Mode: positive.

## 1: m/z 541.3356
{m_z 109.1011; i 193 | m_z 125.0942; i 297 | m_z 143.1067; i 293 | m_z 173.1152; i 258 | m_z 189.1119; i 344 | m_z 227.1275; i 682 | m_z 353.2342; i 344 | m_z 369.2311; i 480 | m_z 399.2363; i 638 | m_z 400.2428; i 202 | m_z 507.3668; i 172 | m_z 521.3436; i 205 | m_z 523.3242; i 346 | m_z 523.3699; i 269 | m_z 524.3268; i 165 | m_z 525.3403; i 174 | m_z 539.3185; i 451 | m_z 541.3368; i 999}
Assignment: Mass differences fit H2O to 523.3242. Fragments with one fitting formula: 109.1011 C8H13+. No confident formula. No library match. Retention 5.8 min.

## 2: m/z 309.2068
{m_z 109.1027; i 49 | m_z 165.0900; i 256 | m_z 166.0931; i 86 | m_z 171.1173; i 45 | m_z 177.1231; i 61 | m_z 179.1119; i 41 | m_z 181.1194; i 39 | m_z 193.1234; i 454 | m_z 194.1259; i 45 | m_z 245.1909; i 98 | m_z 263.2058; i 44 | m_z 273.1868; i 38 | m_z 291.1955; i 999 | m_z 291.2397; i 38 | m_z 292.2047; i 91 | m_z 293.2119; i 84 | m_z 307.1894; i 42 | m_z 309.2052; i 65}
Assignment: Tentatively the lipid FA 18:4;O2 (C18H28O4, [M+H]+). Estimated probability 0.57. Retention 6.0 min.
Peaks:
  309.2052 C18H29O4+ (precursor)
  291.1955 C18H27O3+ (loss of H2O)
  245.1909 C17H25O+ (loss of CH2O2 + H2O)
  193.1234 C12H17O2+
  165.0900 C10H13O2+

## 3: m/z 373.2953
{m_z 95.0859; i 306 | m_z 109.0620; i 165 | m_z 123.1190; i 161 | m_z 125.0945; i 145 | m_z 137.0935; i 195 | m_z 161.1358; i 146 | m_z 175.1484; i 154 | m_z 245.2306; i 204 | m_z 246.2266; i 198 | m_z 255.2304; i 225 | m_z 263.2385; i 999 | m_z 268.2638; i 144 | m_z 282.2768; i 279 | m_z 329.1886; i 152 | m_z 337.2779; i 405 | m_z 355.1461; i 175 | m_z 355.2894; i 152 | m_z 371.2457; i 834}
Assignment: Best ion formula, uncertain: C21H41O5+. Some main peaks are unassigned, so the spectrum may be mixed. Retention 6.0 min.

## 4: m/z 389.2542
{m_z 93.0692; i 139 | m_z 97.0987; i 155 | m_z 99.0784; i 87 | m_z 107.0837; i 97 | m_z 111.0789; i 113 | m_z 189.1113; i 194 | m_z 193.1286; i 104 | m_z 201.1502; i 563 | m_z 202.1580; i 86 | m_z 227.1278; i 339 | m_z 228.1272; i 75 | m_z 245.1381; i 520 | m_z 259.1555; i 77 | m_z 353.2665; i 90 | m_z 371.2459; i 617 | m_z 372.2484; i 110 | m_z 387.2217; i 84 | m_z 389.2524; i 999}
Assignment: Composition C20H37O7+; not identified further. This scan alone may not settle the call. Retention 5.7 min.

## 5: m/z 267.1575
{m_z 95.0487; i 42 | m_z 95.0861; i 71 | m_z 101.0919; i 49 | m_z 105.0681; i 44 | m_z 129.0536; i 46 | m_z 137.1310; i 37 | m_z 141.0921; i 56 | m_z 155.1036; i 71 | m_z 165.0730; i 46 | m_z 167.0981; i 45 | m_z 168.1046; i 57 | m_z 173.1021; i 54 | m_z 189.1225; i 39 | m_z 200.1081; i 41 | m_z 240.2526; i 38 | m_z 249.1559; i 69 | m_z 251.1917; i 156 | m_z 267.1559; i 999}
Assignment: Fragments with one fitting formula: 141.0921 C8H13O2+, 95.0861 C7H11+. No confident formula. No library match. Retention 5.9 min.

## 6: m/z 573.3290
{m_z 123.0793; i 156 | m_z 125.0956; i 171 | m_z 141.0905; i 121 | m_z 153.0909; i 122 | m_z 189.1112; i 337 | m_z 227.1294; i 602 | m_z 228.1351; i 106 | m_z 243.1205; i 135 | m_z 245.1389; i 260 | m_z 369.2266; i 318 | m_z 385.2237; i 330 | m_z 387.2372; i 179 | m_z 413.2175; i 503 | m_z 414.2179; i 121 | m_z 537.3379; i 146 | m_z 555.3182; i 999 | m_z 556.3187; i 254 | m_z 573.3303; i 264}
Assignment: Best ion formula, uncertain: C29H49O11+. This ion alone may not settle the call. Estimated probability 0.75. Retention 5.2 min.
Peaks:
  573.3303 C29H49O11+ (precursor)
  555.3182 C29H47O10+ (loss of H2O)
  413.2175 C21H33O8+
  387.2372 C20H35O7+
  385.2237 C20H33O7+
  369.2266 C20H33O6+
  245.1389 C12H21O5+
  189.1112 C9H17O4+
  153.0909 C9H13O2+
  141.0905 C8H13O2+
  125.0956 C8H13O+
  123.0793 C8H11O+

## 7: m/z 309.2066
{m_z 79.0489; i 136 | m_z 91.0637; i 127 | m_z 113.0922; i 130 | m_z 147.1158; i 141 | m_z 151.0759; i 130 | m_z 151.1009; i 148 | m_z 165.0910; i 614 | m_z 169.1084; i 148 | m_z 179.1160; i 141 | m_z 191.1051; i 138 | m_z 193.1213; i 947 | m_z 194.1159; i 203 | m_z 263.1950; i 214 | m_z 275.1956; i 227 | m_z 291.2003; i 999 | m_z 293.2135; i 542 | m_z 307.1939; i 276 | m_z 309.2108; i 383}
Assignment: Best ion formula, uncertain: C18H29O4+. Retention 6.1 min.

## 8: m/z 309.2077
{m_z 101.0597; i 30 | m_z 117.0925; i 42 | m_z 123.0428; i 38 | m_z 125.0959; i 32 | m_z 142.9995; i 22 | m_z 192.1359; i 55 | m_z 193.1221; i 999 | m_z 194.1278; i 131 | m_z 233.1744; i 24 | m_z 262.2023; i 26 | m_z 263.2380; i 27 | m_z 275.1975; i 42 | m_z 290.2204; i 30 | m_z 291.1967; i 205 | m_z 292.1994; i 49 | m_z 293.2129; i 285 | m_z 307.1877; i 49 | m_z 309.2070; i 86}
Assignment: Tentatively the lipid FA 18:4;O2 (C18H28O4, [M+H]+). Estimated probability 0.54. Retention 6.0 min.
Peaks:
  309.2070 C18H29O4+ (precursor)
  291.1967 C18H27O3+ (loss of H2O)
  193.1221 C12H17O2+

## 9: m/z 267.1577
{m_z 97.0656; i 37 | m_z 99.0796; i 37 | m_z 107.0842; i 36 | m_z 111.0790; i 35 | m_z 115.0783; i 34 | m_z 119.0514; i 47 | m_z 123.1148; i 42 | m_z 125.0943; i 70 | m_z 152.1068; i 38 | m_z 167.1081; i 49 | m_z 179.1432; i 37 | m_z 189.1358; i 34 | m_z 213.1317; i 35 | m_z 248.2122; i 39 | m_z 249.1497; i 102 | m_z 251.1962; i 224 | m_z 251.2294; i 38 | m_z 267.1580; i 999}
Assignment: Best ion formula, uncertain: C15H23O4+. This scan alone may not settle the call. Retention 6.0 min.

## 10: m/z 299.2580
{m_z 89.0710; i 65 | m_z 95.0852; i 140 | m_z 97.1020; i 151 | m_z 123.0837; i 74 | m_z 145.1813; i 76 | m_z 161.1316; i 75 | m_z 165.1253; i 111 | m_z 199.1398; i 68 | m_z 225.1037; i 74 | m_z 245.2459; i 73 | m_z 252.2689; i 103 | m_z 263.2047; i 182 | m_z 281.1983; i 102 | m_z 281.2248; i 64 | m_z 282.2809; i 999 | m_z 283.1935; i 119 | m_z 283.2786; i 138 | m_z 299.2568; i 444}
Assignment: Best ion formula, uncertain: C18H35O3+. Some main peaks are unassigned, so the spectrum may be mixed. Retention 5.8 min.

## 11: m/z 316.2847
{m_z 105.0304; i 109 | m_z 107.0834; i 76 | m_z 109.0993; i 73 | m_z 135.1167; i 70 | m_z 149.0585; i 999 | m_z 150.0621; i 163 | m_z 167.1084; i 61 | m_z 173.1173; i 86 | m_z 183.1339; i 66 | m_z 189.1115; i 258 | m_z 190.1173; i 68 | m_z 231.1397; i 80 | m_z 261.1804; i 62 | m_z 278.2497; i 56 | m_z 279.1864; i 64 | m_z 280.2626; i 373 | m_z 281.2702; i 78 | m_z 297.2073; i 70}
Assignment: Composition C18H38NO3+; not identified further. Retention 5.2 min.

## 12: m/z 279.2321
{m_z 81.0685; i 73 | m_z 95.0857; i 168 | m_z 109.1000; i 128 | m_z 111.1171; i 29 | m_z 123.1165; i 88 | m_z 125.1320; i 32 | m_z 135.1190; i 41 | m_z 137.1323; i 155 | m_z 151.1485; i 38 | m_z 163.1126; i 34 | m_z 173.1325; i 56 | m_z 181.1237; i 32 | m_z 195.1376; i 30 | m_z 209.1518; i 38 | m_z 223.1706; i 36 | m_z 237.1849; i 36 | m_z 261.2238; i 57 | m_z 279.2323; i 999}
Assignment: Composition C18H31O2+; not identified further. Likely class: Fatty Acyls. Estimated probability 1.00. Retention 6.2 min.
Peaks:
  279.2323 C18H31O2+ (precursor)
  237.1849 C15H25O2+ (loss of C3H6)
  223.1706 C14H23O2+ (loss of C4H8)
  209.1518 C13H21O2+ (loss of C5H10)
  195.1376 C12H19O2+ (loss of C6H12)
  163.1126 C11H15O+
  151.1485 C11H19+
  137.1323 C10H17+
  125.1320 C9H17+
  123.1165 C9H15+
  111.1171 C8H15+
  109.1000 C8H13+
  95.0857 C7H11+

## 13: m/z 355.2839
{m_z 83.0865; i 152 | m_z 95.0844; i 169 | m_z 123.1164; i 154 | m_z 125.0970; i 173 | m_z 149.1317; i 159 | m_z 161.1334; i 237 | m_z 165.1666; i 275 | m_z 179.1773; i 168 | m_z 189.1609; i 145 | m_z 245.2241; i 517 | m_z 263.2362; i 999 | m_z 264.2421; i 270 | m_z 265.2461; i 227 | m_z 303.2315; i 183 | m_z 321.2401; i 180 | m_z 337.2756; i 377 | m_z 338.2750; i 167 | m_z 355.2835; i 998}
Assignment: Tentatively the lipid MG 18:2 (C21H38O4, [M+H]+). Estimated probability 0.67. Retention 5.9 min.
Peaks:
  355.2835 C21H39O4+ (precursor)
  337.2756 C21H37O3+ (loss of H2O)
  321.2401 C20H33O3+ (loss of CH6O)
  303.2315 C20H31O2+ (loss of CH8O2)
  263.2362 C18H31O+ (loss of C3H8O3)
  161.1334 C12H17+
  149.1317 C11H17+
  125.0970 C8H13O+
  123.1164 C9H15+
  95.0844 C7H11+
  83.0865 C6H11+

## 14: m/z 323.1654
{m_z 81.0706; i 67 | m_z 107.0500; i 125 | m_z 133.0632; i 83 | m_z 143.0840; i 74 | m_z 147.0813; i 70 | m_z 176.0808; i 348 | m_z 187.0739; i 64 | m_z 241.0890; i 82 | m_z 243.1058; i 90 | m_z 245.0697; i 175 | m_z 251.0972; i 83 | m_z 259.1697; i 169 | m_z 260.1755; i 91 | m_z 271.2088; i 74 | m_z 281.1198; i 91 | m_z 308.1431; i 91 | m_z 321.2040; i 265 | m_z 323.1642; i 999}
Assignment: Best ion formula, uncertain: C21H23O3+. This scan alone may not settle the call. Retention 5.5 min.

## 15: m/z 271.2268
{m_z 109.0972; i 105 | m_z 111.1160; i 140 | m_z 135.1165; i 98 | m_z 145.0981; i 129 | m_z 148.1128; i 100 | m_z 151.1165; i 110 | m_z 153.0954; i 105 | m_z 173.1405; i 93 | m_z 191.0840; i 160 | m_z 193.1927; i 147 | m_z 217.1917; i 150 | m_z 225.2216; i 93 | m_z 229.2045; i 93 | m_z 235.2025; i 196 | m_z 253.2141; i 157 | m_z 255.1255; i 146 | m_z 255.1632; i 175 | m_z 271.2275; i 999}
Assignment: Best ion formula, uncertain: C16H31O3+. Retention 6.1 min.

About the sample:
Study organism: Homo sapiens
Instrument: maXis
Preparation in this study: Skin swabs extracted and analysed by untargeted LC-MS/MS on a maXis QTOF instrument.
Data set: Skin psoriasis molecular cartography study - full data - Subject 1-22
